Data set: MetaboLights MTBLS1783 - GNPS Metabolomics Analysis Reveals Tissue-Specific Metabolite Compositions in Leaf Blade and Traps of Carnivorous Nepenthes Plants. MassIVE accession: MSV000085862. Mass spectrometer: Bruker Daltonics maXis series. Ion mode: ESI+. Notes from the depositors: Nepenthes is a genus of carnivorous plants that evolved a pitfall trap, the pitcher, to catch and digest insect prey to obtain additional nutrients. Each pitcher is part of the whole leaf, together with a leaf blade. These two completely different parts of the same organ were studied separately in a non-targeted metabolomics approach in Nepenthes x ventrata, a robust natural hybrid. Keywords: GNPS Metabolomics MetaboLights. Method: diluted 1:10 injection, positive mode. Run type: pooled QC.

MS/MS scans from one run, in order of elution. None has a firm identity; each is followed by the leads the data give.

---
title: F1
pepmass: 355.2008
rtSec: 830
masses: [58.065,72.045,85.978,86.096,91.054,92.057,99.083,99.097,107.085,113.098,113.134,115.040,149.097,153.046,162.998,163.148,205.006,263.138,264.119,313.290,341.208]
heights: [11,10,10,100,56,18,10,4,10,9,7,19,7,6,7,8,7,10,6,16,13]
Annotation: Ion formula probably C21H27N2O3+. A better scan would help confirm this.

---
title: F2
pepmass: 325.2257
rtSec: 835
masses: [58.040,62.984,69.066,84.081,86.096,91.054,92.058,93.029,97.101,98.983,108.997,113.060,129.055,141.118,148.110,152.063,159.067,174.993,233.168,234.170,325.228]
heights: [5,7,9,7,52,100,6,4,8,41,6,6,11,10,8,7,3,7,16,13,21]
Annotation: Ion formula C21H29N2O+; adduct and structure open. A better scan would help confirm this.

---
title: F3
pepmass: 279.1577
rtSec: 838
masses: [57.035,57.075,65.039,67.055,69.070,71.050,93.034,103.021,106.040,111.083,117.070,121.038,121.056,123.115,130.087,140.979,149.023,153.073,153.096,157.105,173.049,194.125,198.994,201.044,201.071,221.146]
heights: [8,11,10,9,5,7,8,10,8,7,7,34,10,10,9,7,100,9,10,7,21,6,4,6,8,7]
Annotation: Tentatively Dibutyl phthalate, CCCCOC(=O)c1ccccc1C(=O)OCCCC or a related isomer (C16H22O4, [M+H]+). Class: Benzene and substituted derivatives.
Chance of each structure for C16H22O4 [M+H]+: 13% Octyl hydrogen phthalate, CCCCCCCCOC(=O)c1ccccc1C(=O)O; 12% Dibutyl phthalate, CCCCOC(=O)c1ccccc1C(=O)OCCCC; 4% Diisobutyl phthalate, CC(C)COC(=O)c1ccccc1C(=O)OCC(C)C; 71% something else

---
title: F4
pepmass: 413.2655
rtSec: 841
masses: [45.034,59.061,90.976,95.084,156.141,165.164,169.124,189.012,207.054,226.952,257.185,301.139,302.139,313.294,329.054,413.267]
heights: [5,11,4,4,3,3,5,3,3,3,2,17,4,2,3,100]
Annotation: Ion formula C24H38NaO4+; adduct and structure open. A better scan would help confirm this.

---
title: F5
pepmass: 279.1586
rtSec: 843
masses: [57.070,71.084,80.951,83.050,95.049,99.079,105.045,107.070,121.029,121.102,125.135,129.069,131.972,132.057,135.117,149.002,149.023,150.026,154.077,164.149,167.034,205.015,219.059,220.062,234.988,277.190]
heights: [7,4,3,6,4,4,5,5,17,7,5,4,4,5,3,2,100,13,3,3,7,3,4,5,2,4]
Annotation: Assigned ions: 167.034 C8H7O4+, 149.023 C8H5O3+, 121.029 C7H5O2+. C16H23O4+; most likely C16H22O4 as [M+H]+. No structure assigned. Class: Benzene and substituted derivatives.
Chance of each structure for C16H22O4 [M+H]+: 21% Diisobutyl phthalate, CC(C)COC(=O)c1ccccc1C(=O)OCC(C)C; 5% Octyl hydrogen phthalate, CCCCCCCCOC(=O)c1ccccc1C(=O)O; 5% Dibutyl phthalate, CCCCOC(=O)c1ccccc1C(=O)OCCCC; 69% something else

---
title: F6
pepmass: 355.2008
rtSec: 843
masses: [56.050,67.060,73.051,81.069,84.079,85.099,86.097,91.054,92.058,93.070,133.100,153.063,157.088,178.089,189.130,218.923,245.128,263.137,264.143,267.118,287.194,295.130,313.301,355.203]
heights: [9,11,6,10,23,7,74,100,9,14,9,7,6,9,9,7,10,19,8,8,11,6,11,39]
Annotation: Ion formula probably C21H27N2O3+. A better scan would help confirm this.

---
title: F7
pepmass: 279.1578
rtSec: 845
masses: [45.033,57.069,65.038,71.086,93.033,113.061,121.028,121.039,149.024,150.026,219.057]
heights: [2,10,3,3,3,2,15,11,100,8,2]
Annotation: C16H23O4+; most likely C16H22O4 as [M+H]+. No structure assigned. Class: Benzene and substituted derivatives.
Chance of each structure for C16H22O4 [M+H]+: 30% Dibutyl phthalate, CCCCOC(=O)c1ccccc1C(=O)OCCCC; 9% Diisobutyl phthalate, CC(C)COC(=O)c1ccccc1C(=O)OCC(C)C; 61% something else

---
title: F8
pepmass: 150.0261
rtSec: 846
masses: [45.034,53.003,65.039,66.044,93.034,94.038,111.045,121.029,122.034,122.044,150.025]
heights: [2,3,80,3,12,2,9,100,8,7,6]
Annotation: Unassigned.

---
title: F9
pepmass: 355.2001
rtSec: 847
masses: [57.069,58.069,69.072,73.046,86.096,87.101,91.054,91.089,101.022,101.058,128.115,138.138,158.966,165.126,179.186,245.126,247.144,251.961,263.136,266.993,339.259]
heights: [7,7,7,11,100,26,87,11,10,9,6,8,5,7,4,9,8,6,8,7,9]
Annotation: Ion formula C21H27N2O3+; adduct and structure open. A better scan would help confirm this.

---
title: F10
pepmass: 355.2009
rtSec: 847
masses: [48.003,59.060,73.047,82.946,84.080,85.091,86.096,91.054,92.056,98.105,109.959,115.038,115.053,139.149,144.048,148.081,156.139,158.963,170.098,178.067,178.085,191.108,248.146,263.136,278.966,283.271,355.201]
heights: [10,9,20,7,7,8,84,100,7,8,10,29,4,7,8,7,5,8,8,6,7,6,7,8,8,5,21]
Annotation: Ion formula probably C21H27N2O3+.

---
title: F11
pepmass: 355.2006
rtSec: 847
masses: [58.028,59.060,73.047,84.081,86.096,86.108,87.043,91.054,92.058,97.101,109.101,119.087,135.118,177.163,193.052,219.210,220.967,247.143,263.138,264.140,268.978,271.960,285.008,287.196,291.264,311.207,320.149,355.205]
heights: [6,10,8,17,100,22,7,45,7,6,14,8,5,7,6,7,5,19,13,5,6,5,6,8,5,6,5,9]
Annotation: Ion formula probably C21H27N2O3+.

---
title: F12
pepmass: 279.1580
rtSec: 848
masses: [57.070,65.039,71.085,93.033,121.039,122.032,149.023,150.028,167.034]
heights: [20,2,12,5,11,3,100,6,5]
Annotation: C16H23O4+; most likely C16H22O4 as [M+H]+. No structure assigned. Class: Benzene and substituted derivatives.
Chance of each structure for C16H22O4 [M+H]+: 30% Dibutyl phthalate, CCCCOC(=O)c1ccccc1C(=O)OCCCC; 9% Diisobutyl phthalate, CC(C)COC(=O)c1ccccc1C(=O)OCC(C)C; 61% something else

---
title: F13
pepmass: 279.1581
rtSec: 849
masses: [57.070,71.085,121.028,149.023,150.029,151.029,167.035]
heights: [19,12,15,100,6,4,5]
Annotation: [M+H]+ of C16H22O4; best candidate, uncertain: MEHP, CCCCC(CC)COC(=O)c1ccccc1C(=O)O. Class: Benzene and substituted derivatives.
Chance of each structure for C16H22O4 [M+H]+: 64% MEHP, CCCCC(CC)COC(=O)c1ccccc1C(=O)O; 4% Octyl hydrogen phthalate, CCCCCCCCOC(=O)c1ccccc1C(=O)O; 32% something else

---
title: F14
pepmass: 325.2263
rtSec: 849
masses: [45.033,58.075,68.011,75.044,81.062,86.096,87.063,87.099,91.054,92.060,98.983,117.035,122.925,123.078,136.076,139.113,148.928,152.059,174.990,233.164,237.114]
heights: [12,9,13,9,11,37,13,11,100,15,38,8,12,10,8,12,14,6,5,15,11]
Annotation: Ion formula C21H29N2O+; adduct and structure open. A better scan would help confirm this.

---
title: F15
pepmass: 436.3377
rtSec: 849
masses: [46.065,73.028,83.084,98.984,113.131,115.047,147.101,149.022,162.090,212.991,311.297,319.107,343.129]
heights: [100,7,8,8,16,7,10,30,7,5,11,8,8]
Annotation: Ion formula probably C26H46NO4+. A better scan would help confirm this.

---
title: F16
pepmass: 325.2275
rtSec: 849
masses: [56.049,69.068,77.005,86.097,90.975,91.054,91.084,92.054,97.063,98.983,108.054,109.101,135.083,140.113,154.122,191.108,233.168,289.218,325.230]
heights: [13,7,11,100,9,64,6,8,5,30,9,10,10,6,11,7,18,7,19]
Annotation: Ion formula probably C21H29N2O+. A better scan would help confirm this.

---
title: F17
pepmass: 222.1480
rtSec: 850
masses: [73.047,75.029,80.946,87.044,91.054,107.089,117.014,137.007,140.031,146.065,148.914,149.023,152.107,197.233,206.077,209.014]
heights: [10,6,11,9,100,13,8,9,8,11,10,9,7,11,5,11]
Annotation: Ion formula probably C13H20NO2+.

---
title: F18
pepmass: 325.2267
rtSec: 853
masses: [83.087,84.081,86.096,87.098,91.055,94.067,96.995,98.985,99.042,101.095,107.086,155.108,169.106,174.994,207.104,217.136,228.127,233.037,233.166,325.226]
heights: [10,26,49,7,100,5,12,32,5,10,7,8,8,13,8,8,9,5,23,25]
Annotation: Likely Denatonium, CC[N+](CC)(CC(=O)Nc1c(C)cccc1C)Cc1ccccc1 (C21H29N2O, [M]+). Class: Carboxylic acids and derivatives.
Chance of each structure for C21H29N2O [M]+: 86% Denatonium, CC[N+](CC)(CC(=O)Nc1c(C)cccc1C)Cc1ccccc1; 14% something else

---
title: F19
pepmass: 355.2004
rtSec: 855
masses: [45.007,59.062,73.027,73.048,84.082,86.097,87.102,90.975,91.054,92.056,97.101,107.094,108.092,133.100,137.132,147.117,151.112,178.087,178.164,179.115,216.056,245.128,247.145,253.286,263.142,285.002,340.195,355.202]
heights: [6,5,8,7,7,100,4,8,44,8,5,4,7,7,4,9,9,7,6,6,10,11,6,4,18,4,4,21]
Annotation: Ion formula C21H27N2O3+; adduct and structure open. A better scan would help confirm this.
